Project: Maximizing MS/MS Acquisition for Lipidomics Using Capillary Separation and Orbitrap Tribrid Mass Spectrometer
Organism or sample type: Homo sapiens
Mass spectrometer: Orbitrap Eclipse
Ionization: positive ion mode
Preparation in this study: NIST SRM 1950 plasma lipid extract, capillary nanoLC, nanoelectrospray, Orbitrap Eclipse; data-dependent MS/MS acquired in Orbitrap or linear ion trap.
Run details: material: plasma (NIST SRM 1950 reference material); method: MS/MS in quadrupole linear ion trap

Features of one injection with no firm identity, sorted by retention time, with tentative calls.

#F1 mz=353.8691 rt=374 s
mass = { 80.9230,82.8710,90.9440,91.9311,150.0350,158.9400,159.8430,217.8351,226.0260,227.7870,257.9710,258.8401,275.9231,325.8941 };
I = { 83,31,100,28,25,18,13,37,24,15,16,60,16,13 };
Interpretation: Likely inorganic or metal-containing ion. (p = 0.65)

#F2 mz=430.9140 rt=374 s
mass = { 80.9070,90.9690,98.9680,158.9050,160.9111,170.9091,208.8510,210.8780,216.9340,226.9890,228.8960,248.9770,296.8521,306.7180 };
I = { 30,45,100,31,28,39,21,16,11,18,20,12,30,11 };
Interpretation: Likely inorganic or metal-containing ion. (p = 0.65)

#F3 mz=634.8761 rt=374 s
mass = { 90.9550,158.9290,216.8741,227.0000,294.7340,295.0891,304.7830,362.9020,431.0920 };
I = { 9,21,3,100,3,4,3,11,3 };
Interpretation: Likely inorganic or metal-containing ion. (p = 0.65)

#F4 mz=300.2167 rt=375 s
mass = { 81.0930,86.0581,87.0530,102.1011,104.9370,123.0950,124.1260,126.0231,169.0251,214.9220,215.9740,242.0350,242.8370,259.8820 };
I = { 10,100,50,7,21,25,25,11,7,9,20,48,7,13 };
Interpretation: Ion formula probably C16H30NO4+. This scan alone may not settle the call.

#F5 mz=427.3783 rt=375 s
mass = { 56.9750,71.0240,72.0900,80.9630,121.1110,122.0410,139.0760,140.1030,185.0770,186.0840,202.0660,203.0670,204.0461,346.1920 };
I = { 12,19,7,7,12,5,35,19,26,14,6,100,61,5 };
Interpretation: The ion is C26H51O4+. This scan alone may not settle the call. Some main peaks are unassigned, so the spectrum may be mixed.

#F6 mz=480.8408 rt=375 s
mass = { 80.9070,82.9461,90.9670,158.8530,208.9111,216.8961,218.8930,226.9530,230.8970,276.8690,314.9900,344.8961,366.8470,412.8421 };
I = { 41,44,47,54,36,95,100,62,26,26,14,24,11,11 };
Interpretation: Likely inorganic or metal-containing ion. (p = 0.65)

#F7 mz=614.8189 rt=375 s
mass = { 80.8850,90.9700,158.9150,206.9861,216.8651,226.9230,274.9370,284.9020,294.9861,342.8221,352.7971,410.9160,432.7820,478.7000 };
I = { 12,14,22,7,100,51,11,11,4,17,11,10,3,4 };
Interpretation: Likely inorganic or metal-containing ion. (p = 0.65)

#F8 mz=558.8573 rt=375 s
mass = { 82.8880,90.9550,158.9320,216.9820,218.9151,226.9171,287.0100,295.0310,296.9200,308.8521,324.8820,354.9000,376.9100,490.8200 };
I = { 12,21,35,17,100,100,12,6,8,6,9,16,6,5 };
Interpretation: Likely inorganic or metal-containing ion. (p = 0.65)

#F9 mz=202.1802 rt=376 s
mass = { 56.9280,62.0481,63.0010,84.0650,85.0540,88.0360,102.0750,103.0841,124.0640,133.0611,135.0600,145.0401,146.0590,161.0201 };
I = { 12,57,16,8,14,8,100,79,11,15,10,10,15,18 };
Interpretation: Ion formula probably C11H24NO2+. Some main peaks are unassigned, so the spectrum may be mixed.

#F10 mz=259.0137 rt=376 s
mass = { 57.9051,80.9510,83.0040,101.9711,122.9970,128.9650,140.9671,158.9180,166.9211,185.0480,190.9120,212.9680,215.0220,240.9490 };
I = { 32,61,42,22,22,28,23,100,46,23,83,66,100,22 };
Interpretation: Likely inorganic or metal-containing ion. (p = 0.65)

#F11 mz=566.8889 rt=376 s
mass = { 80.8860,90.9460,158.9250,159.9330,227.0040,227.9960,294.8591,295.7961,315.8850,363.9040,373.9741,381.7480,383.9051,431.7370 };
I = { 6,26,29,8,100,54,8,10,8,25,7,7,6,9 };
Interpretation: Likely inorganic or metal-containing ion. (p = 0.65)

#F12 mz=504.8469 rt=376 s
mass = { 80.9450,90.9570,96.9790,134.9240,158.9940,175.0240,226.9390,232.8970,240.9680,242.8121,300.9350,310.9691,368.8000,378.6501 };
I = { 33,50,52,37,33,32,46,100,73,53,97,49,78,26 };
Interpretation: Likely inorganic or metal-containing ion. (p = 0.65)

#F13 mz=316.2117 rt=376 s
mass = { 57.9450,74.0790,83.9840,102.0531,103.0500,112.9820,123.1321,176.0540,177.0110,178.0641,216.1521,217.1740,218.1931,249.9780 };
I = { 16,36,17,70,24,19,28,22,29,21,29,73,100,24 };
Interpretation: Ion formula probably C16H30NO5+. Some main peaks are unassigned, so the spectrum may be mixed.

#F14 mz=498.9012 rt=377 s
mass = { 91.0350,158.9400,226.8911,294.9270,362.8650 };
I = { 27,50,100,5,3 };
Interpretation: Likely inorganic or metal-containing ion. (p = 0.65)

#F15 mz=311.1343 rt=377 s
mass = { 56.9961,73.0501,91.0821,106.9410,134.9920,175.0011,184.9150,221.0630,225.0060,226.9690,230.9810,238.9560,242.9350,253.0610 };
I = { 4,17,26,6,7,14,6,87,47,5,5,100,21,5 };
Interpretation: Likely siloxane background ion. This scan alone may not settle the call. (p = 0.93)

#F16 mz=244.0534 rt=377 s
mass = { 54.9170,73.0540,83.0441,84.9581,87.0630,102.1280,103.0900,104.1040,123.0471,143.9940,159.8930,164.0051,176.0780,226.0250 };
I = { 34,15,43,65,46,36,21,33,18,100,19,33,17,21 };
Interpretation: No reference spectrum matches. No confident formula.

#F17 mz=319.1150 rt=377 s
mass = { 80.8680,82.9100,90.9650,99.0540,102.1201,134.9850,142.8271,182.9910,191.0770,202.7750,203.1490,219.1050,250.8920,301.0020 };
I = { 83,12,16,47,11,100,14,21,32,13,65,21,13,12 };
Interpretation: Ion formula probably C15H20NaO6+. Some main peaks are unassigned, so the spectrum may be mixed.

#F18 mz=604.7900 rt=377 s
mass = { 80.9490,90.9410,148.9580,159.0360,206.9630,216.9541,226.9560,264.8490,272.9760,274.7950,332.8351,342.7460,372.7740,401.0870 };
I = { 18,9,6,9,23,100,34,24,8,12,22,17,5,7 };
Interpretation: Likely inorganic or metal-containing ion. (p = 0.65)

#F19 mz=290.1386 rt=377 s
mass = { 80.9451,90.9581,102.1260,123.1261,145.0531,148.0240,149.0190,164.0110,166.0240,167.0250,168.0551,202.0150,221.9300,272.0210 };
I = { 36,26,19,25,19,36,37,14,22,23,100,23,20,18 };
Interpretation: Ion formula probably C16H20NO4+. This scan alone may not settle the call. Some main peaks are unassigned, so the spectrum may be mixed.

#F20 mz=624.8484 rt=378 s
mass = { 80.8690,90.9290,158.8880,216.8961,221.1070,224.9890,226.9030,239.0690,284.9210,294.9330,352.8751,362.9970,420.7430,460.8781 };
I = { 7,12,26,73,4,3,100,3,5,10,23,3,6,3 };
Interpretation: Likely inorganic or metal-containing ion. (p = 0.65)

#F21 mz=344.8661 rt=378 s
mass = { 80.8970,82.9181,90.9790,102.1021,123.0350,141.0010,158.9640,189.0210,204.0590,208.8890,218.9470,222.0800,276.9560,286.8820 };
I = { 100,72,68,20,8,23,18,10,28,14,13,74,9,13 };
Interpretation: Likely inorganic or metal-containing ion. This scan alone may not settle the call. (p = 0.78)

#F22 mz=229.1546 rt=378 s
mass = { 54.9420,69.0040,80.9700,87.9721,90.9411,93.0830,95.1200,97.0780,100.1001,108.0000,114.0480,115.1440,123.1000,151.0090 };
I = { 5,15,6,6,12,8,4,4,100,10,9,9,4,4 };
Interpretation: Ion formula probably C11H21N2O3+. This scan alone may not settle the call. (p = 0.79)

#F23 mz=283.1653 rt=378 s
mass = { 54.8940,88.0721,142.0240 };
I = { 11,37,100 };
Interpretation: Ion formula probably C14H23N2O4+. This scan alone may not settle the call. Some main peaks are unassigned, so the spectrum may be mixed.

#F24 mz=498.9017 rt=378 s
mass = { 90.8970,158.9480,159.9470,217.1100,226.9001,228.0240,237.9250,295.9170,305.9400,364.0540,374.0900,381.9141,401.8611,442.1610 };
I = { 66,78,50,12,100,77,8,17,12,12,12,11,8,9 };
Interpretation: Likely inorganic or metal-containing ion. (p = 0.65)

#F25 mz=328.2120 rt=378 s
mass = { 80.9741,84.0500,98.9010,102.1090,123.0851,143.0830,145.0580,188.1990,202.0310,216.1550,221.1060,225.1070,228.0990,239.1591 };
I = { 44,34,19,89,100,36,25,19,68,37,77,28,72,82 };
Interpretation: Ion formula probably C17H30NO5+. Some main peaks are unassigned, so the spectrum may be mixed.

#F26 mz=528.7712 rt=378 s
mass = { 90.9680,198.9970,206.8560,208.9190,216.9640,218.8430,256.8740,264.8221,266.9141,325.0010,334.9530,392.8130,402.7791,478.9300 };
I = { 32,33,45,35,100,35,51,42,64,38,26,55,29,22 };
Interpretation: Likely inorganic or metal-containing ion. (p = 0.65)

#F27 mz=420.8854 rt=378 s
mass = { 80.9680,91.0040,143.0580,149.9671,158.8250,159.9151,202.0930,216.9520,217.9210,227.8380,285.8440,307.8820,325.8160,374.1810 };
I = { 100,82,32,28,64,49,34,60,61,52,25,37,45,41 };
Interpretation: Likely inorganic or metal-containing ion. This scan alone may not settle the call. (p = 0.78)

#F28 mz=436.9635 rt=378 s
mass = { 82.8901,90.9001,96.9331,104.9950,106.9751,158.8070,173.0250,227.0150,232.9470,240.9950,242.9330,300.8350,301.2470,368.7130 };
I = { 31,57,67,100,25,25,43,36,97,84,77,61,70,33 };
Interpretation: Likely inorganic or metal-containing ion. (p = 0.65)

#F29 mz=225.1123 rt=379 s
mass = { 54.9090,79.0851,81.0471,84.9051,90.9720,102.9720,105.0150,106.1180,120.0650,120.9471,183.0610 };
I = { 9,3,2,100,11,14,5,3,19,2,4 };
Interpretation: The ion is C12H17O4+. This scan alone may not settle the call. Some main peaks are unassigned, so the spectrum may be mixed.
